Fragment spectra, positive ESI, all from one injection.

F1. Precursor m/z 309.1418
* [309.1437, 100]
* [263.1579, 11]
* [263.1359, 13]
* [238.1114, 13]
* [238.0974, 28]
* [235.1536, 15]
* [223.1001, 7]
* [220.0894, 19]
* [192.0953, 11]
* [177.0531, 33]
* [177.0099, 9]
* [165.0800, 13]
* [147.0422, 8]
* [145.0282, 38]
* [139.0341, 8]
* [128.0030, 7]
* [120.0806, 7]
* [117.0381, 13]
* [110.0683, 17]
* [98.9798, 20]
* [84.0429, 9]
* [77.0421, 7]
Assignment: Ion formula probably C15H21N2O5+. The call may need more than this one scan. Retention time: 4.5 min.

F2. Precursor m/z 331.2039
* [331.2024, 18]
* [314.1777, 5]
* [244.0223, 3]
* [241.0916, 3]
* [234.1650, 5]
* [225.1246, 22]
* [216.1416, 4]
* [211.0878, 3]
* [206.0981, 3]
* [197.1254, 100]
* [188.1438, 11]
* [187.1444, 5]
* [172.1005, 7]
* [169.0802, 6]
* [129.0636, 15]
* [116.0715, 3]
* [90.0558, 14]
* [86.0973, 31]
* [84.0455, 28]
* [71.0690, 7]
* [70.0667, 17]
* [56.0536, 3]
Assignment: Fragments with one fitting formula: 90.0558 C3H8NO2+, 86.0973 C5H12N+, 84.0455 C4H6NO+. Often a marker: 86.0973 (leucine or isoleucine immonium), 84.0455 (glutamate or glutamine fragment); isomers are possible. Retention time: 4.5 min.

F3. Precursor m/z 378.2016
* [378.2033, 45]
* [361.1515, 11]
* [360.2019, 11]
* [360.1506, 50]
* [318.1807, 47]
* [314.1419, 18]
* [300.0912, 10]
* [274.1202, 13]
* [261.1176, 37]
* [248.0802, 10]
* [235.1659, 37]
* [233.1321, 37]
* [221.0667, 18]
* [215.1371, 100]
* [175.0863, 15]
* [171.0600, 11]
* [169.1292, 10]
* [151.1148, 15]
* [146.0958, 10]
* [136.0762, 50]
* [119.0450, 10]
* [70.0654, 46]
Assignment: The ion is C19H28N3O5+. Retention time: 4.6 min.

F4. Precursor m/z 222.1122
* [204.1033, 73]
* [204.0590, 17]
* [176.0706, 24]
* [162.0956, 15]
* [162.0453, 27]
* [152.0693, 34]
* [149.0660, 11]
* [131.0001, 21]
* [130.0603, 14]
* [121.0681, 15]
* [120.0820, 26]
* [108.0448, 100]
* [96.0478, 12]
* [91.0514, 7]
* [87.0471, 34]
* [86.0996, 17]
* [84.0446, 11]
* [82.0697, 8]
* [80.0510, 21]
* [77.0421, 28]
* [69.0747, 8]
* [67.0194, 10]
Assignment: Losses from the precursor: H2O to 204.1033, C2H6O to 176.0706. Fragments with one fitting formula: 120.0820 C8H10N+, 84.0446 C4H6NO+. Often a marker: 120.0820 (phenylalanine immonium); isomers are possible. Retention time: 4.6 min.

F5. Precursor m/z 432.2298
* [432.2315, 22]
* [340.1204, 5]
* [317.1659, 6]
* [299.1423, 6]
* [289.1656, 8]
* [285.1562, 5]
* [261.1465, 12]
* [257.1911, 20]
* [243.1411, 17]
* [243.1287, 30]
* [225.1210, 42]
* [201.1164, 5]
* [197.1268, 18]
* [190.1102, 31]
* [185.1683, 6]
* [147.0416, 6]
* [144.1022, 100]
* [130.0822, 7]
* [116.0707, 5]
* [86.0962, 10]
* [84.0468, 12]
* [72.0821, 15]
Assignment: Fragments with one fitting formula: 86.0962 C5H12N+, 72.0821 C4H10N+. Retention time: 4.6 min.

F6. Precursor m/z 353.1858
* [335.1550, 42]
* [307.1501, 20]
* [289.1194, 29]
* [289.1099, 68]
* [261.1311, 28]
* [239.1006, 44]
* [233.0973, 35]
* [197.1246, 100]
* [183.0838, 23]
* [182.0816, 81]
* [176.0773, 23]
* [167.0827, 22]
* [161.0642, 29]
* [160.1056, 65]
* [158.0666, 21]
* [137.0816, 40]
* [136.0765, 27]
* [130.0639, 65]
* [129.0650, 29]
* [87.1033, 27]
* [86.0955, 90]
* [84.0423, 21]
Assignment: Ion formula probably C21H25N2O3+. Retention time: 4.6 min.

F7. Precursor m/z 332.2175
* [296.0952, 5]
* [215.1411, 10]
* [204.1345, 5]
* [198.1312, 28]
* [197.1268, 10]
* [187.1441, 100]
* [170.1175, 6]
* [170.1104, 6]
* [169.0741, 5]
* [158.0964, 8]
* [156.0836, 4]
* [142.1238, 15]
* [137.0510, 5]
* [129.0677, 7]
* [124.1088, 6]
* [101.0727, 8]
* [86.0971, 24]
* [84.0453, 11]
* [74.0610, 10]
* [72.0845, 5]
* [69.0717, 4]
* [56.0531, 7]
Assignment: Ion formula probably C15H30N3O5+. (p = 0.57). Retention time: 4.5 min.
Possible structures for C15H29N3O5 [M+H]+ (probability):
- Leu-Thr-Val, CC(C)CC(N)C(=O)NC(C(=O)NC(C(=O)O)C(C)C)C(C)O, p=0.10
- Thr-Ile-Val, CCC(C)C(NC(=O)C(N)C(C)O)C(=O)NC(C(=O)O)C(C)C, p=0.06
- Thr-Leu-Val, CC(C)CC(NC(=O)C(N)C(C)O)C(=O)NC(C(=O)O)C(C)C, p=0.05
- none of these, p=0.79
Assigned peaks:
- 74.0610: C3H8NO+
- 84.0453: C4H6NO+
- 86.0971: C5H12N+
- 142.1238: C8H16NO+
- 158.0964: C11H12N+
- 170.1175: C9H16NO2+
- 187.1441: C9H19N2O2+
- 204.1345: C8H18N3O3+

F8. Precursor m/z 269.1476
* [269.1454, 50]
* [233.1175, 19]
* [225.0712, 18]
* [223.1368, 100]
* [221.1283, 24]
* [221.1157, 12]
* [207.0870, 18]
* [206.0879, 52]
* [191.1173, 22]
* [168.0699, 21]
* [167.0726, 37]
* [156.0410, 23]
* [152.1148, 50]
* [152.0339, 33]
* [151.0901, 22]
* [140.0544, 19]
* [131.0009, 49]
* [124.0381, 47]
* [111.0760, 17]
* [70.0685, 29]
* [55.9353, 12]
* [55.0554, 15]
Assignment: Fragments with one fitting formula: 55.0554 C4H7+. Retention time: 4.5 min.

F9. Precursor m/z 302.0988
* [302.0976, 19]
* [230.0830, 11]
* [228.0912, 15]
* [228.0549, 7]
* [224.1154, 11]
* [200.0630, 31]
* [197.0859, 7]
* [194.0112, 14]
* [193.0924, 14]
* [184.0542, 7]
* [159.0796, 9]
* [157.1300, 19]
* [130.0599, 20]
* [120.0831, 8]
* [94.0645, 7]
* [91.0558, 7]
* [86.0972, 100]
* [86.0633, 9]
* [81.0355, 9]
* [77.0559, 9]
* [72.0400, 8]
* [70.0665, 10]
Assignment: The ion is C14H17NNaO5+. Another ion of the same compound would help confirm this. Retention time: 4.6 min.

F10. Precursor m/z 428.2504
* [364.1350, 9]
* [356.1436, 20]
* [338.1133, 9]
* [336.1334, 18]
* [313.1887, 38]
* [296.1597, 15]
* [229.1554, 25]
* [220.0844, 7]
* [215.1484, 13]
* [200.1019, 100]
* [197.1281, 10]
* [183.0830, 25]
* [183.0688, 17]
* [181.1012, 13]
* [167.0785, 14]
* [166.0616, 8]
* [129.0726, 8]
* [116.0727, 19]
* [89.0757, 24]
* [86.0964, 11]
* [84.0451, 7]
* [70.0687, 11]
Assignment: Ion formula probably C19H34N5O6+. The call may need more than this one scan. (p = 0.60). Retention time: 4.5 min.
Assigned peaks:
- 84.0451: C4H6NO+
- 86.0964: C5H12N+
- 166.0616: C7H8N3O2+
- 181.1012: C14H13+
- 197.1281: C10H17N2O2+
- 200.1019: C8H14N3O3+
- 229.1554: C11H21N2O3+
- 296.1597: C14H22N3O4+

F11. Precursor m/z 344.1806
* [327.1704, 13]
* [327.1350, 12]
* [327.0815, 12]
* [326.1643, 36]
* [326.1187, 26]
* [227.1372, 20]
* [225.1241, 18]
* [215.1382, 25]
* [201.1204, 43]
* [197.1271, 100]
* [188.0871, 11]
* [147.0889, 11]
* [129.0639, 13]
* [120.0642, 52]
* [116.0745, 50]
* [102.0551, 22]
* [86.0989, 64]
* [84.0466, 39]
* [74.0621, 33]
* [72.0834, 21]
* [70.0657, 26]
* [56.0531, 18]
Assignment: Losses from the precursor: C5H7NO3 to 215.1382. Fragments with one fitting formula: 102.0551 C4H8NO2+, 70.0657 C4H8N+. Often a marker: 70.0657 (proline immonium); isomers are possible. Retention time: 4.6 min.

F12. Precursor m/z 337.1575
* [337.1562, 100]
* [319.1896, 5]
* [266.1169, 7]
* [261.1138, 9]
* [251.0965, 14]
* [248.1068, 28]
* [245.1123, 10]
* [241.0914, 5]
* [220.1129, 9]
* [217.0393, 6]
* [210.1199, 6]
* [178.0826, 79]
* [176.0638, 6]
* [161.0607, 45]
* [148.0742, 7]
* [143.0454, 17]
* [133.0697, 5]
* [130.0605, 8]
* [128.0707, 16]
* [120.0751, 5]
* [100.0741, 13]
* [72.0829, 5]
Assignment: Ion formula probably C14H23N3NaO5+. The selected precursor is its M+1 isotope peak. (p = 0.72). Retention time: 4.5 min.

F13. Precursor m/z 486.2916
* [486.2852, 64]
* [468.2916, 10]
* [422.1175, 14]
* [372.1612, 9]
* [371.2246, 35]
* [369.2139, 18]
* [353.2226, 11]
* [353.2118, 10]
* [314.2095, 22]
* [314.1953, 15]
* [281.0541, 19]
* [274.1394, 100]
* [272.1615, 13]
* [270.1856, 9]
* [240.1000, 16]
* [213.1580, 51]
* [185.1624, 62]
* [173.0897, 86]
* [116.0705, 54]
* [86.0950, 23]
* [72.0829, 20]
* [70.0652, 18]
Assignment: Fragments with one fitting formula: 116.0705 C5H10NO2+, 70.0652 C4H8N+. Often a marker: 70.0652 (proline immonium); isomers are possible. Retention time: 4.5 min.

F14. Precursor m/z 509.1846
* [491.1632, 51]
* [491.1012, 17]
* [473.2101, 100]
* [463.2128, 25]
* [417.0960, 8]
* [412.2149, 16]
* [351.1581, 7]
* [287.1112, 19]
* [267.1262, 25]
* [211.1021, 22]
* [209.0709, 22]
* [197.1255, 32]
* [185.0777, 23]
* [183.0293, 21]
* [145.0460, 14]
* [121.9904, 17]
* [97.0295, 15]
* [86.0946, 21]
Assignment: Losses from the precursor: HCl to 473.2101, C12H20O10 to 185.0777. Fragments with one fitting formula: 97.0295 C5H5O2+. Retention time: 4.6 min.

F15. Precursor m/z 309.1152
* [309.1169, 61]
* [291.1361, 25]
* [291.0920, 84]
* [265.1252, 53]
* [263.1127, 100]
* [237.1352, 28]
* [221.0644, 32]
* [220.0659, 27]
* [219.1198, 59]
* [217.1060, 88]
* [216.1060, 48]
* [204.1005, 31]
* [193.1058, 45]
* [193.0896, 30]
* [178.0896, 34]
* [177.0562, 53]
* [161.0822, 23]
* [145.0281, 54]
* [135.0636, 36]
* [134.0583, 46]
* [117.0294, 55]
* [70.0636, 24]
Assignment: Ion formula probably C15H18NO6+. The selected precursor is its M+1 isotope peak. Retention time: 4.6 min.

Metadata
Source given for the study: vinegar
Mass spectrometer: Agilent 5977B,  TripleTOF5600
Sample metadata: material: commercial vinegar
Dataset: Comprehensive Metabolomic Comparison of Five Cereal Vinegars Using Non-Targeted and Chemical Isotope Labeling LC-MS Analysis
